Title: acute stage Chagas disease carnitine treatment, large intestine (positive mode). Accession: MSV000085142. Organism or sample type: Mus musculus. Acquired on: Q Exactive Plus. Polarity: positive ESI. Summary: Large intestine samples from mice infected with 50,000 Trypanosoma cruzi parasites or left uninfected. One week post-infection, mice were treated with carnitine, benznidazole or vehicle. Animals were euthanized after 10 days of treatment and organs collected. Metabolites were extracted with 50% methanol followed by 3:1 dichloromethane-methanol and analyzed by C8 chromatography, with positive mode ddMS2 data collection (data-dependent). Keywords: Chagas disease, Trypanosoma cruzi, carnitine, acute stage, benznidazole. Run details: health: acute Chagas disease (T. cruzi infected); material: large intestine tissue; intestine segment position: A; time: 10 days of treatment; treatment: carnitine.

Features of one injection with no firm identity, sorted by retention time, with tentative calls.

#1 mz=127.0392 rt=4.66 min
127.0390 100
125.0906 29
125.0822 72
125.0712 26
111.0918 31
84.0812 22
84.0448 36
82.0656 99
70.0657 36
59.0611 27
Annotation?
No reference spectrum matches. No confident formula.

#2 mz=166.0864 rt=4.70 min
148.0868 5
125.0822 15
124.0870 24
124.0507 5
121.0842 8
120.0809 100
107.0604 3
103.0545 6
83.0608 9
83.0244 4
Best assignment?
Likely Phenylalanine, NC(Cc1ccccc1)C(=O)O (C9H11NO2, [M+H]+). Class: Carboxylic acids and derivatives.
Peak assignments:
  m/z 103.0545 C8H7+ (loss of CH5NO2)
  m/z 120.0809 C8H10N+ phenylalanine immonium
Candidates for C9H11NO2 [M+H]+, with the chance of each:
  Phenylalanine, NC(Cc1ccccc1)C(=O)O 0.88
  other 0.12

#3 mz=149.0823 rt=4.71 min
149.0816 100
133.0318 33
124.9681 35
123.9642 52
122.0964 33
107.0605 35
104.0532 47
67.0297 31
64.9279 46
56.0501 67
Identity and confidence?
Tentative composition C7H9N4+.

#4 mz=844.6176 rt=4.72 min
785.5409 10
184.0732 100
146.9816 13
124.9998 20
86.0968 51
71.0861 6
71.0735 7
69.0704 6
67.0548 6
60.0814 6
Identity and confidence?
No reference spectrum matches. No confident formula. Low-mass fragments fit 86.0968 C5H12N+, 71.0861 C5H11+, 69.0704 C5H9+, 67.0548 C5H7+, 60.0814 C3H10N+.

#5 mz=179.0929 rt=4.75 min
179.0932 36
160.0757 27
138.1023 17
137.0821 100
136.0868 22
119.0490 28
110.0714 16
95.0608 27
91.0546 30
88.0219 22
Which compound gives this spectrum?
Tentative composition C8H11N4O+.
Peak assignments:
  m/z 95.0608 C5H7N2+ (loss of C3H4N2O)
  m/z 110.0714 C5H8N3+ (loss of C3H3NO)
  m/z 136.0868 C7H10N3+ (loss of HNCO)
  m/z 137.0821 C6H9N4+ (loss of C2H2O)
  m/z 160.0757 C8H8N4+•
  m/z 179.0932 precursor

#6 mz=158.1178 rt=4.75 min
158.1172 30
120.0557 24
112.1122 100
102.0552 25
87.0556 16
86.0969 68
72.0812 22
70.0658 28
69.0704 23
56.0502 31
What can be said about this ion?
Ion C8H16NO2+, likely [M+H]+ of C8H15NO2; structure open.
Peak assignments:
  m/z 56.0502 C3H6N+
  m/z 69.0704 C5H9+ (loss of C3H7NO2)
  m/z 70.0658 C4H8N+ (loss of C4H8O2)
  m/z 72.0812 C4H10N+ (loss of C4H6O2)
  m/z 86.0969 C5H12N+ (loss of C3H4O2)
  m/z 102.0552 C4H8NO2+ (loss of C4H8)
  m/z 112.1122 C7H14N+ (loss of CH2O2)
  m/z 158.1172 precursor
Candidates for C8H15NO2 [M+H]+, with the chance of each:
  2-(ethenylamino)-4-methylpentanoic acid, C=CNC(CC(C)C)C(=O)O 0.13
  2-methyl-4-(2-methylpropyl)-1,3-oxazolidin-5-one, CC(C)CC1NC(C)OC1=O 0.04
  other 0.83

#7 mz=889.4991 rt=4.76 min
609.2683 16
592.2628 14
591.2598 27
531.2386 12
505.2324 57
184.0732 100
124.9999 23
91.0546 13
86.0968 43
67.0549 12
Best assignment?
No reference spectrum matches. No confident formula. Low-mass fragments fit 91.0546 C7H7+, 86.0968 C5H12N+, 67.0549 C5H7+.

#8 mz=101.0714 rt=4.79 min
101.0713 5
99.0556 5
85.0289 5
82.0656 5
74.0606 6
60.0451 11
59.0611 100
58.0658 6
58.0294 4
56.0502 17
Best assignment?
Ion C4H9N2O+, likely [M+H]+ of C4H8N2O; structure open.
Peak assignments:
  m/z 56.0502 C3H6N+ (loss of CH3NO)
  m/z 58.0658 C3H8N+ (loss of HNCO)
  m/z 59.0611 C2H7N2+ (loss of C2H2O)
  m/z 60.0451 C2H6NO+ (loss of C2H3N)
  m/z 74.0606 C3H8NO+ (loss of HCN)
  m/z 101.0713 precursor
